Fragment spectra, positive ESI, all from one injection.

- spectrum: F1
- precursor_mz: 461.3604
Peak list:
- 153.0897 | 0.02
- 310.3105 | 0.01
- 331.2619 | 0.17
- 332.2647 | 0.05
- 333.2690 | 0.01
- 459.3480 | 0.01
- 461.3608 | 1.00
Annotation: Best ion formula, uncertain: C27H50NaO4+. This scan alone may not settle the call. (p = 0.72). RT = 394 s.
Peak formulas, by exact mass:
- m/z 153.0897 C7H14NaO2+
- m/z 331.2619 C20H36NaO2+
- m/z 461.3608 precursor

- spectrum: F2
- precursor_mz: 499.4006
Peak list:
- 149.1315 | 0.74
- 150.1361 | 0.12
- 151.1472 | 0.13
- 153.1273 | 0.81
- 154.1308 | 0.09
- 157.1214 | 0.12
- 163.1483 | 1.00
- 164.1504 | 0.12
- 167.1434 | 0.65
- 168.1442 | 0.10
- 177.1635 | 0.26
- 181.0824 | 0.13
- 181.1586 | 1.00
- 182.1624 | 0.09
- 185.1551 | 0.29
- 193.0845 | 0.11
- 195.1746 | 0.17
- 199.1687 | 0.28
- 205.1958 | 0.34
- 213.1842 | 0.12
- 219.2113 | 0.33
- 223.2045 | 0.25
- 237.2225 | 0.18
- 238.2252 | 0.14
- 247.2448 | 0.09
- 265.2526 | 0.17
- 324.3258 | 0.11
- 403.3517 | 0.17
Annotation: Likely formula C29H54O6 ([M+H]+, ion C29H55O6+). (p = 0.76). RT = 395 s.
Peak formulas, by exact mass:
- m/z 153.1273 C10H17O+
- m/z 163.1483 C12H19+
- m/z 167.1434 C11H19O+
- m/z 177.1635 C13H21+
- m/z 181.1586 C12H21O+
- m/z 195.1746 C13H23O+
- m/z 199.1687 C12H23O2+
- m/z 205.1958 C15H25+
- m/z 213.1842 C13H25O2+
- m/z 219.2113 C16H27+
- m/z 237.2225 C16H29O+
- m/z 265.2526 C18H33O+

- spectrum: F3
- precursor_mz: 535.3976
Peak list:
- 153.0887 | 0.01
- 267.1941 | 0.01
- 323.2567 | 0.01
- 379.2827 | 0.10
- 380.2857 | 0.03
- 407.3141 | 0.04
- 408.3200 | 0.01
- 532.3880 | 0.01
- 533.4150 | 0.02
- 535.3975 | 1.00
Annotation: Best ion formula, uncertain: C30H56NaO6+. (p = 0.51). RT = 396 s.
Peak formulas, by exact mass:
- m/z 153.0887 C7H14NaO2+
- m/z 267.1941 C14H28NaO3+
- m/z 323.2567 C18H36NaO3+
- m/z 379.2827 C21H40NaO4+
- m/z 407.3141 C23H44NaO4+
- m/z 535.3975 precursor

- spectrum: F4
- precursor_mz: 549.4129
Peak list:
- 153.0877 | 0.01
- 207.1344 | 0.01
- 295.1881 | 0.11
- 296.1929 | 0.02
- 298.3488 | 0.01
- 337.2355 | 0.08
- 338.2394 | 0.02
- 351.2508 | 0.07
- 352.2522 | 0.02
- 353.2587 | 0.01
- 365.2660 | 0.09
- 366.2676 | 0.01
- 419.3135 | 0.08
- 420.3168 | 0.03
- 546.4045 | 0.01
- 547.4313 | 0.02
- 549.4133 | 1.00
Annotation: Best ion formula, uncertain: C31H58NaO6+. (p = 0.79). RT = 400 s.
Possible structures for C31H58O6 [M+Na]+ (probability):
- CCCCCCCCC(=O)OCC(CC)(COC(=O)CCCCCC)COC(=O)CCCCCCCC 0.25
- not listed 0.75
Peak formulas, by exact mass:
- m/z 295.1881 C15H28NaO4+
- m/z 337.2355 C18H34NaO4+
- m/z 351.2508 C19H36NaO4+
- m/z 365.2660 C20H38NaO4+
- m/z 419.3135 C24H44NaO4+
- m/z 549.4133 precursor

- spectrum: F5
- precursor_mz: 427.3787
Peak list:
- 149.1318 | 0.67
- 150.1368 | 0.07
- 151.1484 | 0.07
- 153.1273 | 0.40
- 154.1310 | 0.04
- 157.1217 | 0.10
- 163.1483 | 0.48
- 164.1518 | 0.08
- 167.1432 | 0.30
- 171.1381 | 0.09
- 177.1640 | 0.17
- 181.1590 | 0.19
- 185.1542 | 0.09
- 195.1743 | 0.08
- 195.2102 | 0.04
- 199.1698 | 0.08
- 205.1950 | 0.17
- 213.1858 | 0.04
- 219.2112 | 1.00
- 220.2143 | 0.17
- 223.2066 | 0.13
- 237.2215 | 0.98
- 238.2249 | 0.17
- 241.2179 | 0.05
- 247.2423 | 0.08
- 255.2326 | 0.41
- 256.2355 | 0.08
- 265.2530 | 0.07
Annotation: [M+H]+ of C26H50O4; a weak lead is 6-icosan-9-yloxy-6-oxohexanoic acid, CCCCCCCCCCCC(CCCCCCCC)OC(=O)CCCCC(=O)O or something close to it. (p = 0.52). RT = 402 s.
Peak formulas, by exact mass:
- m/z 149.1318 C11H17+
- m/z 151.1484 C11H19+
- m/z 153.1273 C10H17O+
- m/z 157.1217 C9H17O2+
- m/z 163.1483 C12H19+
- m/z 167.1432 C11H19O+
- m/z 171.1381 C10H19O2+
- m/z 177.1640 C13H21+
- m/z 181.1590 C12H21O+
- m/z 185.1542 C11H21O2+
- m/z 195.1743 C13H23O+
- m/z 199.1698 C12H23O2+
- m/z 205.1950 C15H25+
- m/z 219.2112 C16H27+
- m/z 223.2066 C15H27O+
- m/z 237.2215 C16H29O+
- m/z 255.2326 C16H31O2+
- m/z 265.2530 C18H33O+

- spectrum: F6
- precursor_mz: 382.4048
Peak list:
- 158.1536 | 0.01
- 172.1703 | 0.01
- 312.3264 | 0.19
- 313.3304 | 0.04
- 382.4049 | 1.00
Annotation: Likely amylamine-C20:0, CCCCCCCCCCCCCCCCCCCC(=O)NCCCCC or a close isomer (C25H51NO, [M+H]+). Class: Fatty Acyls. (p = 0.84). RT = 405 s.
Possible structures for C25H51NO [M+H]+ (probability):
- amylamine-C20:0, CCCCCCCCCCCCCCCCCCCC(=O)NCCCCC 0.23
- CCCCCCCCCCCCCCCCCCCC(=O)NCC(C)CC (in silico) 0.05
- CCCCCCCCCCCCCCCCCCCC(=O)NCCC(C)C (in silico) 0.03
- not listed 0.69
Peak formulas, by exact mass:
- m/z 158.1536 C9H20NO+
- m/z 312.3264 C20H42NO+
- m/z 382.4049 precursor

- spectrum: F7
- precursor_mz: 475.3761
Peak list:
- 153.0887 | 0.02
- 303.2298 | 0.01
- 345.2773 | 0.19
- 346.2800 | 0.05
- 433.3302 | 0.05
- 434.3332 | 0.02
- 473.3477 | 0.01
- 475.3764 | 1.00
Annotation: [M+Na]+ of C28H52O4; a weak lead is Ricinoleic acid-C10:0, CCCCCCCCCC(=O)OC(CC=CCCCCCCCC(=O)O)CCCCCC or something close to it. Class: Fatty Acyls. (p = 0.52). RT = 408 s.
Peak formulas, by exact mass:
- m/z 153.0887 C7H14NaO2+
- m/z 345.2773 C21H38NaO2+
- m/z 433.3302 C25H46NaO4+
- m/z 475.3764 precursor

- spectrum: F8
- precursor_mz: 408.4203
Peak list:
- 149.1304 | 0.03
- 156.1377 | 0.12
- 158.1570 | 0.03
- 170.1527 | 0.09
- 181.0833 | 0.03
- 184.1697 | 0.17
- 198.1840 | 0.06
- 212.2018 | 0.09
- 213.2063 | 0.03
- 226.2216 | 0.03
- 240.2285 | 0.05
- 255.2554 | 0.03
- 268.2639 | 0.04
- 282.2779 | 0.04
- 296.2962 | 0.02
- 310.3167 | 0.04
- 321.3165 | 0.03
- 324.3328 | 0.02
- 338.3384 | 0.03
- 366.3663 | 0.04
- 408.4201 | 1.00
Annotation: Best ion formula, uncertain: C27H54NO+. This scan alone may not settle the call. RT = 409 s

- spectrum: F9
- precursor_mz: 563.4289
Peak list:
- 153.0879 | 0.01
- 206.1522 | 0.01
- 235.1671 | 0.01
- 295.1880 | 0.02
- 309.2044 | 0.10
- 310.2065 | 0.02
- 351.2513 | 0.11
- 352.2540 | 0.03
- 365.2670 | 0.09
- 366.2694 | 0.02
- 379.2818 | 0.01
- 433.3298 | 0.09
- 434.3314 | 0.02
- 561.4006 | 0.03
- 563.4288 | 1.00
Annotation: Best ion formula, uncertain: C32H60NaO6+. RT = 413 s.
Peak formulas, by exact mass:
- m/z 153.0879 C7H14NaO2+
- m/z 235.1671 C13H24NaO2+
- m/z 295.1880 C15H28NaO4+
- m/z 309.2044 C16H30NaO4+
- m/z 351.2513 C19H36NaO4+
- m/z 365.2670 C20H38NaO4+
- m/z 379.2818 C21H40NaO4+
- m/z 433.3298 C25H46NaO4+
- m/z 563.4288 precursor

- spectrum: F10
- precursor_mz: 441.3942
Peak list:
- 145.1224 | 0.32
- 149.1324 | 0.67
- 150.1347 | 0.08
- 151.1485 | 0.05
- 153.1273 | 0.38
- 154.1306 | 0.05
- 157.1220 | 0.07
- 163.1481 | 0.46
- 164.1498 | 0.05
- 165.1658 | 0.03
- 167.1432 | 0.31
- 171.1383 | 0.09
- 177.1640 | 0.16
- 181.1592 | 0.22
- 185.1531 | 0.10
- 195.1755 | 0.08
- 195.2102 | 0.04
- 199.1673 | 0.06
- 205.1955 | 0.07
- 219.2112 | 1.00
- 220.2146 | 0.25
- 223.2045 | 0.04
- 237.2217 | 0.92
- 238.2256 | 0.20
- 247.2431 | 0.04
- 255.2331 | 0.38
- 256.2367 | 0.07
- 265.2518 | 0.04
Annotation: [M+H]+ of C27H52O4; a weak lead is 9-octadecan-9-yloxy-9-oxononanoic acid, CCCCCCCCCC(CCCCCCCC)OC(=O)CCCCCCCC(=O)O or something close to it. (p = 0.52). RT = 416 s.
Peak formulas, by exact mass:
- m/z 145.1224 C8H17O2+
- m/z 149.1324 C11H17+
- m/z 151.1485 C11H19+
- m/z 153.1273 C10H17O+
- m/z 157.1220 C9H17O2+
- m/z 163.1481 C12H19+
- m/z 167.1432 C11H19O+
- m/z 171.1383 C10H19O2+
- m/z 177.1640 C13H21+
- m/z 181.1592 C12H21O+
- m/z 185.1531 C11H21O2+
- m/z 195.1755 C13H23O+
- m/z 205.1955 C15H25+
- m/z 219.2112 C16H27+
- m/z 237.2217 C16H29O+
- m/z 255.2331 C16H31O2+
- m/z 265.2518 C18H33O+

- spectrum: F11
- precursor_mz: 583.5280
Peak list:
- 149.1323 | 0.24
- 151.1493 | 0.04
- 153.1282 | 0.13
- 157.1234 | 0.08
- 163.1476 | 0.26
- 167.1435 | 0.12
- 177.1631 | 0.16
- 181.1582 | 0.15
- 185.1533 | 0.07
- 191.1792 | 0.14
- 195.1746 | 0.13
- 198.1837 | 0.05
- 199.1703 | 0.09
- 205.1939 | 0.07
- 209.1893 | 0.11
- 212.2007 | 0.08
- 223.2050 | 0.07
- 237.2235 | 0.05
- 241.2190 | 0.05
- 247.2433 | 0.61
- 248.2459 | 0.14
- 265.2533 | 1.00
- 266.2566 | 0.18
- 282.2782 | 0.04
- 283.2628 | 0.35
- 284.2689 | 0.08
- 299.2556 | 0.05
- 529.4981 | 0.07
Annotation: [M+H]+ of C36H70O5; a weak lead is 12-(12-hydroxyoctadecanoyloxy)octadecanoic acid, CCCCCCC(O)CCCCCCCCCCC(=O)OC(CCCCCC)CCCCCCCCCCC(=O)O or something close to it. Class: Fatty Acyls. (p = 0.52). RT = 418 s.
Possible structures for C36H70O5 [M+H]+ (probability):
- 12-(12-hydroxyoctadecanoyloxy)octadecanoic acid, CCCCCCC(O)CCCCCCCCCCC(=O)OC(CCCCCC)CCCCCCCCCCC(=O)O 0.23
- 12-(7-hydroxyoctadecanoyloxy)octadecanoic acid, CCCCCCCCCCCC(O)CCCCCC(=O)OC(CCCCCC)CCCCCCCCCCC(=O)O 0.08
- 2-(12-hydroxyoctadecanoyloxy)octadecanoic acid, CCCCCCCCCCCCCCCCC(OC(=O)CCCCCCCCCCC(O)CCCCCC)C(=O)O 0.08
- 2-(18-hydroxyoctadecanoyloxy)octadecanoic acid, CCCCCCCCCCCCCCCCC(OC(=O)CCCCCCCCCCCCCCCCCO)C(=O)O 0.04
- not listed 0.57
Peak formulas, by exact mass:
- m/z 149.1323 C11H17+
- m/z 151.1493 C11H19+
- m/z 153.1282 C10H17O+
- m/z 157.1234 C9H17O2+
- m/z 163.1476 C12H19+
- m/z 167.1435 C11H19O+
- m/z 177.1631 C13H21+
- m/z 181.1582 C12H21O+
- m/z 185.1533 C11H21O2+
- m/z 191.1792 C14H23+
- m/z 195.1746 C13H23O+
- m/z 199.1703 C12H23O2+
- m/z 209.1893 C14H25O+
- m/z 223.2050 C15H27O+
- m/z 247.2433 C18H31+
- m/z 265.2533 C18H33O+
- m/z 283.2628 C18H35O2+
- m/z 529.4981 C36H65O2+

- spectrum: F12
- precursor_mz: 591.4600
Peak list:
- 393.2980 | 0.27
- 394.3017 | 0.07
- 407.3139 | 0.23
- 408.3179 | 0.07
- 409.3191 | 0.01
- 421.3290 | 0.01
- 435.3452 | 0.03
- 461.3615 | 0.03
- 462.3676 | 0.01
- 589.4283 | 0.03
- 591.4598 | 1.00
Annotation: Best ion formula, uncertain: C34H64NaO6+. (p = 0.57). RT = 419 s.
Peak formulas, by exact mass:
- m/z 393.2980 C22H42NaO4+
- m/z 407.3139 C23H44NaO4+
- m/z 435.3452 C25H48NaO4+
- m/z 461.3615 C27H50NaO4+
- m/z 591.4598 precursor

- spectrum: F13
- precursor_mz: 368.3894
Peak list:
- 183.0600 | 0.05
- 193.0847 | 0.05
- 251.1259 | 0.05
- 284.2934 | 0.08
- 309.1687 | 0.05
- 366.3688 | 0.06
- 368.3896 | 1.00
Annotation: The ion is C24H50NO+. This scan alone may not settle the call. RT = 420 s

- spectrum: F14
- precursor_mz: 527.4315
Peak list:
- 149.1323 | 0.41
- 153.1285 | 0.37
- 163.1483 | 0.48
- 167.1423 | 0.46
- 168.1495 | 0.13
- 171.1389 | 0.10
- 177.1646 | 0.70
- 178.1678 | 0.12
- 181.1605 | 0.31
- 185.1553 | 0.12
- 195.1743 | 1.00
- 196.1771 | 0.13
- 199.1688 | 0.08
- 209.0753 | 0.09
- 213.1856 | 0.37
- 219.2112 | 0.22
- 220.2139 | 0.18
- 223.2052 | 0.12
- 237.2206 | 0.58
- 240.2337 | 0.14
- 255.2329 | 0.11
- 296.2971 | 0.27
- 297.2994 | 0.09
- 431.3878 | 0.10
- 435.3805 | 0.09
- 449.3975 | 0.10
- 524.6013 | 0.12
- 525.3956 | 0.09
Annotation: Best ion formula, uncertain: C31H59O6+. Class: Fatty Acyls. (p = 0.89). RT = 424 s.
Peak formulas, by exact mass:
- m/z 149.1323 C11H17+
- m/z 153.1285 C10H17O+
- m/z 163.1483 C12H19+
- m/z 167.1423 C11H19O+
- m/z 171.1389 C10H19O2+
- m/z 177.1646 C13H21+
- m/z 195.1743 C13H23O+
- m/z 199.1688 C12H23O2+
- m/z 213.1856 C13H25O2+
- m/z 219.2112 C16H27+
- m/z 223.2052 C15H27O+
- m/z 237.2206 C16H29O+
- m/z 255.2329 C16H31O2+
- m/z 431.3878 C29H51O2+
- m/z 449.3975 C29H53O3+

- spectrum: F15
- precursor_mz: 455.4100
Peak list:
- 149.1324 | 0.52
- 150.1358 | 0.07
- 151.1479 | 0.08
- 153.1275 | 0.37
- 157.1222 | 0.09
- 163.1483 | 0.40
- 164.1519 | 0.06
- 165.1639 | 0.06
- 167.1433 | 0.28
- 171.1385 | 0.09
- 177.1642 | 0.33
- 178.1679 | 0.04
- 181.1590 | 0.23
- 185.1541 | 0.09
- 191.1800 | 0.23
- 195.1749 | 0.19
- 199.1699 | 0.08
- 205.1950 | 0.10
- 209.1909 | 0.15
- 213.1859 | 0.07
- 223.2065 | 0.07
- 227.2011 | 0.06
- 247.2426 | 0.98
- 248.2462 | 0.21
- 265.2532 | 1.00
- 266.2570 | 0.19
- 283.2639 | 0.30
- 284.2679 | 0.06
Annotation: Likely formula C28H54O4 ([M+H]+, ion C28H55O4+). Class: Fatty Acyls. (p = 1.00). RT = 426 s.
Possible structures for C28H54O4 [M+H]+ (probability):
- 2-hexanoyloxydocosanoic acid, CCCCCCCCCCCCCCCCCCCCC(OC(=O)CCCCC)C(=O)O 0.13
- 2-tetradecanoyloxytetradecanoic acid, CCCCCCCCCCCCCC(=O)OC(CCCCCCCCCCCC)C(=O)O 0.03
- not listed 0.84
Peak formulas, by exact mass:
- m/z 149.1324 C11H17+
- m/z 151.1479 C11H19+
- m/z 153.1275 C10H17O+
- m/z 157.1222 C9H17O2+
- m/z 163.1483 C12H19+
- m/z 165.1639 C12H21+
- m/z 167.1433 C11H19O+
- m/z 171.1385 C10H19O2+
- m/z 177.1642 C13H21+
- m/z 181.1590 C12H21O+
- m/z 185.1541 C11H21O2+
- m/z 191.1800 C14H23+
- m/z 195.1749 C13H23O+
- m/z 199.1699 C12H23O2+
- m/z 205.1950 C15H25+
- m/z 209.1909 C14H25O+
- m/z 213.1859 C13H25O2+
- m/z 223.2065 C15H27O+
- m/z 227.2011 C14H27O2+
- m/z 247.2426 C18H31+
- m/z 265.2532 C18H33O+
- m/z 283.2639 C18H35O2+

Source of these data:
Instrument: maXis
Run details: method: LC-MS/MS, maXis Q-ToF, positive mode; run type: standard; material: synthetic acyl ester mixture with fatty acid C7:0
Dataset: Synthetic mixtures of acyl esters
Keywords: acyl esters, lipid
Repository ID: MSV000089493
